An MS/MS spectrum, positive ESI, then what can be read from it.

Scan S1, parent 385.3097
LARGE (> 15 %): 121.0995, 133.1019, 145.0994, 147.1162 [C11H15+], 157.1002 [C12H13+], 159.1185, 197.1323 [C15H17+ loss of C11H24O2], 350.3038, 351.2307, 369.2408.
Annotation?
Composition C26H41O2+; not identified further. This scan alone may not settle the call. Observed at 417 s.

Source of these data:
Listed for the study as a whole: Homo sapiens, Rattus norvegicus
Acquired on: maXis
Preparation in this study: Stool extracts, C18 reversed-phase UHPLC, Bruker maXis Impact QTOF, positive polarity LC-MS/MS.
Material: stool
Method: C18 RP-UHPLC, positive mode, Bruker maXis Impact
Project: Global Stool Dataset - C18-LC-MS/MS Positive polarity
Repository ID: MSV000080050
